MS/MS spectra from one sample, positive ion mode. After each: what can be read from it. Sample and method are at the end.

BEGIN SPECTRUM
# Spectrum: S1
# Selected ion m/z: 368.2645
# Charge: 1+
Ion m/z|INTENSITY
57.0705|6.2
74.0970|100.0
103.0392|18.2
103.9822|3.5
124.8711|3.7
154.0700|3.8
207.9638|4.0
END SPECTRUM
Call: Tentative formulas, best first: C17H38NO7+ (68% of fragment height). If C17H38NO7+: assigned ions: 103.0392 C4H7O3+, 57.0705 C4H9+. RT 5.1 min.

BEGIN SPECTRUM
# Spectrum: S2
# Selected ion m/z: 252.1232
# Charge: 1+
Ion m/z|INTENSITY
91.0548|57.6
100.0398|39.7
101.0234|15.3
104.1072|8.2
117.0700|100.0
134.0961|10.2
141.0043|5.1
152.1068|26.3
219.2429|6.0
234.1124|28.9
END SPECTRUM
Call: [M+H]+ of C13H17NO4; best candidate, uncertain: O=C(O)CCC(=O)NC(CO)Cc1ccccc1. Likely class: Benzene and substituted derivatives. Confidence 0.67. RT 4.9 min.
Peak formulas, by exact mass: m/z 234.1124 C13H16NO3+; m/z 152.1068 C9H14NO+; m/z 134.0961 C9H12N+; m/z 117.0700 C9H9+; m/z 104.1072 C5H14NO+; m/z 101.0234 C4H5O3+; m/z 100.0398 C4H6NO2+; m/z 91.0548 C7H7+
Ranked candidates for C13H17NO4 [M+H]+: O=C(O)CCC(=O)NC(CO)Cc1ccccc1 0.67; none of these 0.33

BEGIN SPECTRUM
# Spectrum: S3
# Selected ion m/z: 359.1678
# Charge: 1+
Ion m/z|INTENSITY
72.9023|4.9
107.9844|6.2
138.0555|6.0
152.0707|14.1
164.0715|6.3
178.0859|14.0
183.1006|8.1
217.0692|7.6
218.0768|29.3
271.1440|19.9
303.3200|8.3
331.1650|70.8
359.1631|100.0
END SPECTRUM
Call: By mass alone: 152.0707 C8H10NO2+, 138.0555 C7H8NO2+. RT 5.0 min.

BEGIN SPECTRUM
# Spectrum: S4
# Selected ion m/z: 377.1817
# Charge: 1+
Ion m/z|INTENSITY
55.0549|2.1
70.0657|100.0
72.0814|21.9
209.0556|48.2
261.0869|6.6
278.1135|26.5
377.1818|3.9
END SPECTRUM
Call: Tentative formulas, best first: C18H25N4O5+ (96% of fragment height). If right, neutral C18H24N4O5, [M+H]+. If C18H25N4O5+: fragments: 278.1135 C13H16N3O4+, 261.0869 C13H13N2O4+, 209.0556 C9H9N2O4+, 72.0814 C4H10N+, 70.0657 C4H8N+. RT 4.8 min.

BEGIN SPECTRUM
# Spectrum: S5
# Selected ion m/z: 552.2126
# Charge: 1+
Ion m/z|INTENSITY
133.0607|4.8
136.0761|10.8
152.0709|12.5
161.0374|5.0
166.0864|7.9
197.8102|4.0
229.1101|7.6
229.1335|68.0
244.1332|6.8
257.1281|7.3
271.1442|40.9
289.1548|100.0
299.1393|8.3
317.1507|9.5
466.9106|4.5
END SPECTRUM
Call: By mass alone: 152.0709 C8H10NO2+, 136.0761 C8H10NO+. Tentative formulas, best first: C32H30N3O6+ (84% of fragment height). RT 4.7 min.

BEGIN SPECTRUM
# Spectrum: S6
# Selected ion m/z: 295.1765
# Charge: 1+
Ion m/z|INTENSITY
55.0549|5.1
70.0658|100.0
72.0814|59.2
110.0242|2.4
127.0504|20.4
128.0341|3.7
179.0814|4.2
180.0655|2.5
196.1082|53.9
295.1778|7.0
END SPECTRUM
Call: Tentative formulas, best first: C14H23N4O3+ (91% of fragment height). If right, neutral C14H22N4O3, [M+H]+. If C14H23N4O3+: main product ions: 196.1082 C9H14N3O2+, 179.0814 C9H11N2O2+, 127.0504 C5H7N2O2+, 72.0814 C4H10N+, 70.0658 C4H8N+, 55.0549 C4H7+. RT 4.1 min.

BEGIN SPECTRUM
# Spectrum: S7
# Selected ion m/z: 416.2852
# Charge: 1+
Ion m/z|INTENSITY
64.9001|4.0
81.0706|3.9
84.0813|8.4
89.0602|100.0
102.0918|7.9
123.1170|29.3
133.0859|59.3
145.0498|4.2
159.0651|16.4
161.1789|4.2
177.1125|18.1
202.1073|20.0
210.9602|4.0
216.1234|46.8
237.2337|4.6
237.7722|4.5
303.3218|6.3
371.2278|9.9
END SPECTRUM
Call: By mass alone: 133.0859 C6H13O3+, 123.1170 C9H15+, 102.0918 C5H12NO+, 89.0602 C4H9O2+, 84.0813 C5H10N+. Often a marker: 133.0859 (polyethylene glycol unit), 89.0602 (polyethylene glycol unit); isomers are possible. RT 4.0 min.

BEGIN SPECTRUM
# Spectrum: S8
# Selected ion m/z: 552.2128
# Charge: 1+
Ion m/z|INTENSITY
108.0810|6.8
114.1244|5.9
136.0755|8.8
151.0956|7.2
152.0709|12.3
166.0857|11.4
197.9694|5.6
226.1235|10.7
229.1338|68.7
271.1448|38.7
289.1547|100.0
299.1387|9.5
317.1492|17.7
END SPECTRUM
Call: By mass alone: 152.0709 C8H10NO2+, 108.0810 C7H10N+. RT 4.2 min.

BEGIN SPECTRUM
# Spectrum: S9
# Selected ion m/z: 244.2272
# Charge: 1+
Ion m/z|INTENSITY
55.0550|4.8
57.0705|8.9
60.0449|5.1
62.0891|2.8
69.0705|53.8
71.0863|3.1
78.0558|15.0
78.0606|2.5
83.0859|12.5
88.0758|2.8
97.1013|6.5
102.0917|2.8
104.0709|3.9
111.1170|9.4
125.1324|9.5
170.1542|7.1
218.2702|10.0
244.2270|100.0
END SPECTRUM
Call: C14H30NO2+; most likely C14H29NO2 as [M+H]+. No structure assigned. Confidence 0.75. RT 5.2 min.
Peak formulas, by exact mass: m/z 244.2270 C14H30NO2+ (precursor); m/z 170.1542 C10H20NO+; m/z 125.1324 C9H17+; m/z 111.1170 C8H15+; m/z 104.0709 C4H10NO2+; m/z 102.0917 C5H12NO+; m/z 97.1013 C7H13+; m/z 88.0758 C4H10NO+; m/z 83.0859 C6H11+; m/z 78.0558 C2H8NO2+; m/z 71.0863 C5H11+; m/z 69.0705 C5H9+; m/z 60.0449 C2H6NO+; m/z 57.0705 C4H9+; m/z 55.0550 C4H7+

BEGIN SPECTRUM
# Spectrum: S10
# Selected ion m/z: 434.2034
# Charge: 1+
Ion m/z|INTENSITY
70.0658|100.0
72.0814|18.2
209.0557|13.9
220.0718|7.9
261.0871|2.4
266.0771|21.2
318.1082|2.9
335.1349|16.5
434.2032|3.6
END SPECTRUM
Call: By mass alone: 72.0814 C4H10N+, 70.0658 C4H8N+. Often a marker: 70.0658 (proline immonium); isomers are possible. RT 4.9 min.

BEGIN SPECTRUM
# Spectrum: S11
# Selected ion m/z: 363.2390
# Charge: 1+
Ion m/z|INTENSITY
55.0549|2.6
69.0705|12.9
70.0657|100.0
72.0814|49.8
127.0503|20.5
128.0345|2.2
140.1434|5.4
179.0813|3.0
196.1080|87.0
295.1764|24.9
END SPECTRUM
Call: Precursor loses C5H8 to 295.1764. Tentative formulas, best first: C19H31N4O3+ (93% of fragment height). If right, neutral C19H30N4O3, [M+H]+. If C19H31N4O3+: fragments: 295.1764 C14H23N4O3+, 196.1080 C9H14N3O2+, 140.1434 C9H18N+, 127.0503 C5H7N2O2+, 72.0814 C4H10N+, 70.0657 C4H8N+, 69.0705 C5H9+. RT 4.1 min.

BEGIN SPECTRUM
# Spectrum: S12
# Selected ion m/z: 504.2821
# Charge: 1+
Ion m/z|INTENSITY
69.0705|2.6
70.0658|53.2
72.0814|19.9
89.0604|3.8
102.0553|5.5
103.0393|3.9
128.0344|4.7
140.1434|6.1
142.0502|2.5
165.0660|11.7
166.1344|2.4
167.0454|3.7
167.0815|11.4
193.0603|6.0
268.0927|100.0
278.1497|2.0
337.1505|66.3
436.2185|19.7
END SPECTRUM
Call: Tentative composition C25H38N5O6+. Confidence 0.53. RT 5.0 min.
Peak formulas, by exact mass: m/z 337.1505 C15H21N4O5+; m/z 268.0927 C11H14N3O5+; m/z 167.0815 C8H11N2O2+; m/z 165.0660 C8H9N2O2+; m/z 140.1434 C9H18N+; m/z 128.0344 C5H6NO3+; m/z 102.0553 C4H8NO2+; m/z 72.0814 C4H10N+; m/z 70.0658 C4H8N+

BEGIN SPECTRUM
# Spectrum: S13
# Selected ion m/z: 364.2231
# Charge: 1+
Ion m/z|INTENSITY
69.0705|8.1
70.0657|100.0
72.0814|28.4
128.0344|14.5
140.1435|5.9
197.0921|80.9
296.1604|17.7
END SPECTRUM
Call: Tentative composition C19H30N3O4+. This spectrum alone may not be enough to confirm it. Confidence 0.65. RT 4.3 min.
Peak formulas, by exact mass: m/z 296.1604 C14H22N3O4+; m/z 197.0921 C9H13N2O3+; m/z 140.1435 C9H18N+; m/z 128.0344 C5H6NO3+; m/z 72.0814 C4H10N+; m/z 70.0657 C4H8N+; m/z 69.0705 C5H9+

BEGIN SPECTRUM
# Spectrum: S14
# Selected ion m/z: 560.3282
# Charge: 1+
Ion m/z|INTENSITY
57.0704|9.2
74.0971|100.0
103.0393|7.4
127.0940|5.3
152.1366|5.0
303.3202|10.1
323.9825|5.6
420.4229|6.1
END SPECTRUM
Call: By mass alone: 103.0393 C4H7O3+, 74.0971 C4H12N+, 57.0704 C4H9+. Tentative formulas, best first: C24H50NO13+ (56% of fragment height). RT 5.0 min.

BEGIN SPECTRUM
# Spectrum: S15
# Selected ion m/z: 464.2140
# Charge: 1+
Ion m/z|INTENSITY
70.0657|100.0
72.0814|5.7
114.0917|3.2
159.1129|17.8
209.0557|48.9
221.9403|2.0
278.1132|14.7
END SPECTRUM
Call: By mass alone: 159.1129 C7H15N2O2+, 72.0814 C4H10N+, 70.0657 C4H8N+. Often a marker: 70.0657 (proline immonium); isomers are possible. RT 5.1 min.

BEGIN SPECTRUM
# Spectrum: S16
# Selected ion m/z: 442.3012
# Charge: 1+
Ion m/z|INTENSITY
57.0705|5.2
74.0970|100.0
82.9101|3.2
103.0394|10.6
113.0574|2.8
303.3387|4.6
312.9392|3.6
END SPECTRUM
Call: Tentative formulas, best first: C20H44NO9+ (67% of fragment height). If C20H44NO9+: peaks explained: 103.0394 C4H7O3+, 57.0705 C4H9+. RT 5.1 min.

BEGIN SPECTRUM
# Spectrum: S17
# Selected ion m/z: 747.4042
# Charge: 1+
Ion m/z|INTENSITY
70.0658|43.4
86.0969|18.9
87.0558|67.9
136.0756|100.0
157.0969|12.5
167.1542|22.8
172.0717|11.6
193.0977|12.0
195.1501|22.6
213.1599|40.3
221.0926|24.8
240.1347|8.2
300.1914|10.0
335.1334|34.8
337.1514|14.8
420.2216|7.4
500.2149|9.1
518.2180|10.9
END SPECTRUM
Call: By mass alone: 172.0717 C6H10N3O3+, 167.1542 C10H19N2+, 136.0756 C8H10NO+, 87.0558 C3H7N2O+, 86.0969 C5H12N+, 70.0658 C4H8N+. Often a marker: 136.0756 (tyrosine immonium), 86.0969 (leucine or isoleucine immonium), 70.0658 (proline immonium); isomers are possible. RT 5.1 min.

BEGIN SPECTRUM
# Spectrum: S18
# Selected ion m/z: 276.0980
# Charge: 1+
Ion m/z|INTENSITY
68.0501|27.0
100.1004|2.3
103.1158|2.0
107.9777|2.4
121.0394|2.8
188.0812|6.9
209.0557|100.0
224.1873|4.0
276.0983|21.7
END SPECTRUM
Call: C13H14N3O4+; most likely C13H13N3O4 as [M+H]+. No structure assigned. Confidence 0.71. RT 4.3 min.
Peak formulas, by exact mass: m/z 276.0983 C13H14N3O4+ (precursor); m/z 209.0557 C9H9N2O4+; m/z 68.0501 C4H6N+
Ranked candidates for C13H13N3O4 [M+H]+: CCc1cc(=O)oc2nc(ON=C3CCC3)[nH]c(=O)c12 0.10; none of these 0.90

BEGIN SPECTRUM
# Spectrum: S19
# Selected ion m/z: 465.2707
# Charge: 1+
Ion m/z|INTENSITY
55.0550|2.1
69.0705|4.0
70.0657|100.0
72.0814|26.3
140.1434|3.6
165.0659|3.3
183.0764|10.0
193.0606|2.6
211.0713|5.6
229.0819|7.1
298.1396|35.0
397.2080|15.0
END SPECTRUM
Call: C23H37N4O6+; most likely C23H36N4O6 as [M+H]+. No structure assigned. Likely class: Carboxylic acids and derivatives. Confidence 0.85. RT 4.8 min.
Peak formulas, by exact mass: m/z 397.2080 C18H29N4O6+; m/z 298.1396 C13H20N3O5+; m/z 229.0819 C9H13N2O5+; m/z 211.0713 C9H11N2O4+; m/z 183.0764 C8H11N2O3+; m/z 72.0814 C4H10N+; m/z 70.0657 C4H8N+

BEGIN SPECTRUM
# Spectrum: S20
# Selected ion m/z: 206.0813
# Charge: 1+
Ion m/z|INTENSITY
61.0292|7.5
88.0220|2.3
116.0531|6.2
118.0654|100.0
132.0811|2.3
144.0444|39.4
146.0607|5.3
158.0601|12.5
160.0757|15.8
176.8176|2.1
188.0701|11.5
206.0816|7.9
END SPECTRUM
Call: [M+H]+ of C11H11NO3; best candidate, uncertain: 1-(3-indolyl)-2R,3-dihydroxypropan-1-one, O=C(c1c[nH]c2ccccc12)C(O)CO. Likely class: Indoles and derivatives. Confidence 0.70. RT 4.7 min.
Peak formulas, by exact mass: m/z 206.0816 C11H12NO3+ (precursor); m/z 160.0757 C10H10NO+; m/z 158.0601 C10H8NO+; m/z 146.0607 C9H8NO+; m/z 144.0444 C9H6NO+; m/z 118.0654 C8H8N+; m/z 61.0292 C2H5O2+
Ranked candidates for C11H11NO3 [M+H]+: 1-(3-indolyl)-2R,3-dihydroxypropan-1-one, O=C(c1c[nH]c2ccccc12)C(O)CO 0.70; none of these 0.30

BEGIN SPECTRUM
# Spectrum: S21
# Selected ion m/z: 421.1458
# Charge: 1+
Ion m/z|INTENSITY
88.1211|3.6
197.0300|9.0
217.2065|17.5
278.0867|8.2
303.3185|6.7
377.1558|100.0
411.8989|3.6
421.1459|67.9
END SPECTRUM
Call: Precursor loses CO2 to 377.1558. Tentative formulas, best first: C16H25N2O11+ (49% of fragment height). RT 4.8 min.

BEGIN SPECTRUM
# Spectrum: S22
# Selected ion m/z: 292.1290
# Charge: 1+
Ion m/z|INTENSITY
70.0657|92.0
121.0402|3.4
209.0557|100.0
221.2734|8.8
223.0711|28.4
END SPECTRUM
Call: Tentative formulas, best first: C14H18N3O4+ (72% of fragment height). If right, neutral C14H17N3O4, [M+H]+. If C14H18N3O4+: peaks explained: 223.0711 C10H11N2O4+, 209.0557 C9H9N2O4+, 70.0657 C4H8N+. RT 4.1 min.

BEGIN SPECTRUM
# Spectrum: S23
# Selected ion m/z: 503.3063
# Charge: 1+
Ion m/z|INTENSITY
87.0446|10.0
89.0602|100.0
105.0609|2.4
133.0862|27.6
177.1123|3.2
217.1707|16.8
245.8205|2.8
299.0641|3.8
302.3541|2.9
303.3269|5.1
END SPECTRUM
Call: [M+H]+ of C22H46O12, probably undecaethylene glycol, OCCOCCOCCOCCOCCOCCOCCOCCOCCOCCOCCO. Confidence 0.85. RT 4.9 min.
Peak formulas, by exact mass: m/z 133.0862 C6H13O3+ (piece *CCOCCOCCO); m/z 89.0602 C4H9O2+ (piece *CCOCCO); m/z 87.0446 C4H7O2+
Ranked candidates for C22H46O12 [M+H]+: undecaethylene glycol, OCCOCCOCCOCCOCCOCCOCCOCCOCCOCCOCCO 0.85; none of these 0.15

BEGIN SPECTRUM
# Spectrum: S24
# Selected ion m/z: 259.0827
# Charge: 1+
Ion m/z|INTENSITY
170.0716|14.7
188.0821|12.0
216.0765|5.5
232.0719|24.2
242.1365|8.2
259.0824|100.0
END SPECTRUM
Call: C12H11N4O3+; most likely C12H10N4O3 as [M+H]+. No structure assigned. Likely class: Pteridines and derivatives. Confidence 0.87. RT 4.2 min.
Peak formulas, by exact mass: m/z 259.0824 C12H11N4O3+ (precursor); m/z 232.0719 C11H10N3O3+; m/z 216.0765 C11H10N3O2+; m/z 188.0821 C10H10N3O+; m/z 170.0716 C10H8N3+
Ranked candidates for C12H10N4O3 [M+H]+: 8-methoxy-7-methyl-1H-benzo[g]pteridine-2,4-dione, COc1cc2nc3[nH]c(=O)[nH]c(=O)c3nc2cc1C 0.35; 11-hydroxylumichrome, Cc1cc2nc3[nH]c(=O)[nH]c(=O)c3nc2cc1CO 0.10; 9-hydroxy-7,8-dimethyl-1H-benzo[g]pteridine-2,4-dione, Cc1cc2nc3c(=O)[nH]c(=O)nc-3[nH]c2c(O)c1C (in silico) 0.03; none of these 0.52

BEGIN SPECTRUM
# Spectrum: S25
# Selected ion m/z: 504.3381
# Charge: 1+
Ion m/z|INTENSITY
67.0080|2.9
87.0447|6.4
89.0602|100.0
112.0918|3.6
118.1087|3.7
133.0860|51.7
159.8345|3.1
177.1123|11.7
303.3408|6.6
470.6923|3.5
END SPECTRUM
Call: [M+NH4]+ of C22H46O11; best candidate, uncertain: CCOCCOCCOCCOCCOCCOCCOCCOCCOCCOCCO. Likely class: Organooxygen compounds. Confidence 0.62. RT 4.6 min.
Peak formulas, by exact mass: m/z 177.1123 C8H17O4+; m/z 133.0860 C6H13O3+; m/z 89.0602 C4H9O2+; m/z 87.0447 C4H7O2+
Ranked candidates for C22H46O11 [M+NH4]+: CCOCCOCCOCCOCCOCCOCCOCCOCCOCCOCCO 0.62; OCCOCCOCCOCCOCCCCOCCOCCOCCOCCOCCO 0.03; none of these 0.35

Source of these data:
Organism: Desmonostoc sp. PCC 7906
Acquired on: Q Exactive HF
Material: culture supernatant (SPE)
Extract: solid-phase extraction of supernatant
Method: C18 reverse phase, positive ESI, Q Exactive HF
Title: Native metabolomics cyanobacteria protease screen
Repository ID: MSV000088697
